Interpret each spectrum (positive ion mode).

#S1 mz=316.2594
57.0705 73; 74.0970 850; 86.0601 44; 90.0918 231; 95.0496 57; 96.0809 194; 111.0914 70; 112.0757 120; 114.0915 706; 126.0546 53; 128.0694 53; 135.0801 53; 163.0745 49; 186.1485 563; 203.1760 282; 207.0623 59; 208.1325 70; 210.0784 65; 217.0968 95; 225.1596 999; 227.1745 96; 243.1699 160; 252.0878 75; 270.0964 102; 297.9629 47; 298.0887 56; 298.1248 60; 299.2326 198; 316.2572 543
Losses from the precursor: NH3 to 299.2326. Ranked ion formulas (unconfirmed): C16H34N3O3+ 0.74. Top candidate: [M+H]+ of C16H33N3O3. If C16H34N3O3+: main product ions: 203.1760 C10H23N2O2+, 186.1485 C10H20NO2+, 135.0801 C9H11O+, 126.0546 C6H8NO2+, 114.0915 C6H12NO+, 112.0757 C6H10NO+, 111.0914 C6H11N2+, 96.0809 C6H10N+, 95.0496 C6H7O+, 90.0918 C4H12NO+, 86.0601 C4H8NO+, 74.0970 C4H12N+, 57.0705 C4H9+. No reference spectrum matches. RT = 86 s

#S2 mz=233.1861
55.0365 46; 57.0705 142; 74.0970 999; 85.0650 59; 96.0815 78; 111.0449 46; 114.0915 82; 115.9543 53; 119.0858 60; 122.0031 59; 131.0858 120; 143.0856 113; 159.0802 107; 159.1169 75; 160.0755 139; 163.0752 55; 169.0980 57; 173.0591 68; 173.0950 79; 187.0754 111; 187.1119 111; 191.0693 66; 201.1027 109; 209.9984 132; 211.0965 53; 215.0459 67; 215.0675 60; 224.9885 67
Low-mass fragments fit 114.0915 C6H12NO+, 85.0650 C5H9O+, 74.0970 C4H12N+, 57.0705 C4H9+. Ranked ion formulas (unconfirmed): C11H25N2O3+ 0.09. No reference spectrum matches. RT = 118 s

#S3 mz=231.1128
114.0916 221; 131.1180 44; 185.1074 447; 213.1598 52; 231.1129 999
C13H15N2O2+; most likely C13H14N2O2 as [M+H]+. No structure assigned. Estimated probability 0.85. RT = 108 s.
Fragment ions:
185.1074 C12H13N2+
231.1129 C13H15N2O2+ (precursor)

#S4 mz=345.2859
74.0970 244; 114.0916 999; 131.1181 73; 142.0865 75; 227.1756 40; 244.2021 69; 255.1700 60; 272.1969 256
Best ion formula, uncertain: C17H37N4O3+. Another ion of the same compound would help confirm this. Estimated probability 0.58. RT = 135 s.
Fragment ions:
74.0970 C4H12N+
114.0916 C6H12NO+
131.1181 C6H15N2O+
142.0865 C7H12NO2+
227.1756 C12H23N2O2+
244.2021 C12H26N3O2+
272.1969 C13H26N3O3+

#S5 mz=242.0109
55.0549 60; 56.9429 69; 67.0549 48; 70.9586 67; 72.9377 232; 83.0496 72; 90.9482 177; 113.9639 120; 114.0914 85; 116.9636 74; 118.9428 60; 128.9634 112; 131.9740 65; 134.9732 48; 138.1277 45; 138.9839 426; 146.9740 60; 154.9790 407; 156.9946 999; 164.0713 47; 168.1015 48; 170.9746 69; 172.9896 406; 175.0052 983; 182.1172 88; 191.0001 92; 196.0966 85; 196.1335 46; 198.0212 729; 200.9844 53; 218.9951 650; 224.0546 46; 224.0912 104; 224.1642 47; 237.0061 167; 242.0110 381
Probably not a sample metabolite as such: iron adduct ion, FeC8H12NO4+. Estimated probability 0.91. RT = 108 s

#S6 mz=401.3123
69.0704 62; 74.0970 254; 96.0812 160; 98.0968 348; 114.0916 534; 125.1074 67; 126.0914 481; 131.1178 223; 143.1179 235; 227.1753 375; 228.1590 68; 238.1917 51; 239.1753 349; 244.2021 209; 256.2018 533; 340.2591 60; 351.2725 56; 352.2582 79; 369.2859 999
C20H41N4O4+; most likely C20H40N4O4 as [M+H]+. No structure assigned. Estimated probability 0.88. RT = 128 s.
Fragment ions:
69.0704 C5H9+
74.0970 C4H12N+
96.0812 C6H10N+
98.0968 C6H12N+
114.0916 C6H12NO+
125.1074 C7H13N2+
126.0914 C7H12NO+
131.1178 C6H15N2O+
143.1179 C7H15N2O+
227.1753 C12H23N2O2+
238.1917 C13H24N3O+
239.1753 C13H23N2O2+
244.2021 C12H26N3O2+
256.2018 C13H26N3O2+
369.2859 C19H37N4O3+

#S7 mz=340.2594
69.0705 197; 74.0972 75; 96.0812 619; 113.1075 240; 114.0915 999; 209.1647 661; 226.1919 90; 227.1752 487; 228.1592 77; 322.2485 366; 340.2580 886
Ranked ion formulas (unconfirmed): C18H34N3O3+ 0.90. Top candidate: [M+H]+ of C18H33N3O3. If C18H34N3O3+: assigned ions: 228.1592 C12H22NO3+, 227.1752 C12H23N2O2+, 226.1919 C12H24N3O+, 209.1647 C12H21N2O+, 114.0915 C6H12NO+, 113.1075 C6H13N2+, 96.0812 C6H10N+, 74.0972 C4H12N+, 69.0705 C5H9+. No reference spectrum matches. RT = 104 s

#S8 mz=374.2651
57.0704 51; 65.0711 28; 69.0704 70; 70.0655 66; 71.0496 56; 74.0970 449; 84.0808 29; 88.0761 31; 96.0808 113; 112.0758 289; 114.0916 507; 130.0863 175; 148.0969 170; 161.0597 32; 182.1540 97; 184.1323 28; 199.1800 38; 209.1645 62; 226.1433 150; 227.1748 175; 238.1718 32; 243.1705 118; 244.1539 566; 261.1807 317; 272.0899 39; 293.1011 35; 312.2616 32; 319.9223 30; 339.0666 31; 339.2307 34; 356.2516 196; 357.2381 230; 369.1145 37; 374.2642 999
C18H36N3O5+; most likely C18H35N3O5 as [M+H]+. No structure assigned. Estimated probability 0.98. RT = 92 s.
Fragment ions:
57.0704 C4H9+
69.0704 C5H9+
70.0655 C4H8N+
71.0496 C4H7O+
74.0970 C4H12N+
84.0808 C5H10N+
88.0761 C4H10NO+
96.0808 C6H10N+
112.0758 C6H10NO+
114.0916 C6H12NO+
130.0863 C6H12NO2+
148.0969 C6H14NO3+
161.0597 C10H9O2+
182.1540 C11H20NO+
209.1645 C12H21N2O+
243.1705 C12H23N2O3+
261.1807 C12H25N2O4+
374.2642 C18H36N3O5+ (precursor)
Structure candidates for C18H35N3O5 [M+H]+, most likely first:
6-amino-7-(6-aminohexanoylamino)dodecanedioic acid, NCCCCCC(=O)NC(CCCCC(=O)O)C(N)CCCCC(=O)O: 0.12
NCCCCCC(=O)NCCCCCC(=O)NCCCC(O)CC(=O)O (in silico): 0.06
other: 0.82

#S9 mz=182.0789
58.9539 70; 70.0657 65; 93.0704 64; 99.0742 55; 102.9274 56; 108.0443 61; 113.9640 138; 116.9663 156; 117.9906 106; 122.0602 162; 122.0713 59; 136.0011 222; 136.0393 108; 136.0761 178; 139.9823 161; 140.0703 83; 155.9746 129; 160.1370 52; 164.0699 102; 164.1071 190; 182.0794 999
The ion is C7H13NNaO3+. Another ion of the same compound would help confirm this. RT = 118 s

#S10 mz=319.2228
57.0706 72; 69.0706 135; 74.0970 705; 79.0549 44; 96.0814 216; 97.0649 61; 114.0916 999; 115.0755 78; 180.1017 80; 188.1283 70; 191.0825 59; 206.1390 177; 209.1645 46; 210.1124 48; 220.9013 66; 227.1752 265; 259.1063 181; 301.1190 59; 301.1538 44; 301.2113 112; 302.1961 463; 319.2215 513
Losses from the precursor: NH3 to 302.1961. Ranked ion formulas (unconfirmed): C15H31N2O5+ 0.96. Top candidate: [M+H]+ of C15H30N2O5. If C15H31N2O5+: assigned ions: 302.1961 C15H28NO5+, 227.1752 C12H23N2O2+, 209.1645 C12H21N2O+, 206.1390 C9H20NO4+, 188.1283 C9H18NO3+, 115.0755 C6H11O2+, 114.0916 C6H12NO+, 97.0649 C6H9O+, 96.0814 C6H10N+, 79.0549 C6H7+, 74.0970 C4H12N+, 69.0706 C5H9+, 57.0706 C4H9+. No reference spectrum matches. RT = 90 s

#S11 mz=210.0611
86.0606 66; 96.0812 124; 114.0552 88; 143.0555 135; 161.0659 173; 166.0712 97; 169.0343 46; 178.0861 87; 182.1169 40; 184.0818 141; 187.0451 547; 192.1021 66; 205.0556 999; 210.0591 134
Formula: undetermined. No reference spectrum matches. RT = 108 s

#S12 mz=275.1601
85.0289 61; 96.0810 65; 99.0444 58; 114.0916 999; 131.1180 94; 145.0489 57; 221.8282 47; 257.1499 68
Tentatively CC(=O)NCCCCNC(CCCC(=O)O)C(=O)O or a related isomer (C12H22N2O5, [M+H]+). Estimated probability 0.60. RT = 93 s.
Fragment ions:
85.0289 C4H5O2+
96.0810 C6H10N+
99.0444 C5H7O2+
114.0916 C6H12NO+
131.1180 C6H15N2O+
257.1499 C12H21N2O4+
Structure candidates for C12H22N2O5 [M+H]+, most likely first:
CC(=O)NCCCCNC(CCCC(=O)O)C(=O)O: 0.34
2-(6-aminohexanoylamino)hexanedioic acid, NCCCCCC(=O)NC(CCCC(=O)O)C(=O)O: 0.14
other: 0.52

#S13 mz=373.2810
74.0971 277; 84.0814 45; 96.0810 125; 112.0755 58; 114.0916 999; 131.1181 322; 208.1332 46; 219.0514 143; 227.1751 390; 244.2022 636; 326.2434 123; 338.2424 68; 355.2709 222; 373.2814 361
C18H37N4O4+; most likely C18H36N4O4 as [M+H]+. No structure assigned. Estimated probability 0.88. RT = 89 s.
Fragment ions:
74.0971 C4H12N+
84.0814 C5H10N+
96.0810 C6H10N+
112.0755 C6H10NO+
114.0916 C6H12NO+
131.1181 C6H15N2O+
227.1751 C12H23N2O2+
244.2022 C12H26N3O2+
355.2709 C18H35N4O3+
373.2814 C18H37N4O4+ (precursor)

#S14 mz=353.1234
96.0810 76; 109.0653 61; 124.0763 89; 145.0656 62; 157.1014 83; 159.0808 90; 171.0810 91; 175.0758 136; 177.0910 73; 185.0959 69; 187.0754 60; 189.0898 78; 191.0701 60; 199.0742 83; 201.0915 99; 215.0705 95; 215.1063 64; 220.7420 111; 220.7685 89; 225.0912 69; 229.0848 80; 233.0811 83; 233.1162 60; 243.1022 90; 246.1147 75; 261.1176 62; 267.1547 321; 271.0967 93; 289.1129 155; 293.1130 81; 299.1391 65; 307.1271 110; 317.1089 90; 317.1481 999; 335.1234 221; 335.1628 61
Losses from the precursor: HCl to 317.1481. Low-mass fragments fit 157.1014 C12H13+, 124.0763 C7H10NO+, 109.0653 C7H9O+, 96.0810 C6H10N+. Formula: undetermined. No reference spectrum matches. RT = 132 s

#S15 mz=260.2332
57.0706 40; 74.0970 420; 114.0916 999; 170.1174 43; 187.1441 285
Ranked ion formulas (unconfirmed): C13H30N3O2+ 0.78. Top candidate: [M+H]+ of C13H29N3O2. If C13H30N3O2+: fragments: 187.1441 C9H19N2O2+, 114.0916 C6H12NO+, 74.0970 C4H12N+, 57.0706 C4H9+. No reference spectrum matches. RT = 104 s

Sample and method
Source given for the study: environmental samples
Instrument: Q Exactive
Study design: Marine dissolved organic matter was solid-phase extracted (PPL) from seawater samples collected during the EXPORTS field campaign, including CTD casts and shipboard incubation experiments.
Sample metadata: setting: shipboard incubation experiment; time: start (T0); method: LC-MS/MS positive mode, Q Exactive; depth: 5m; material: seawater dissolved organic matter (PPL extract)
Study: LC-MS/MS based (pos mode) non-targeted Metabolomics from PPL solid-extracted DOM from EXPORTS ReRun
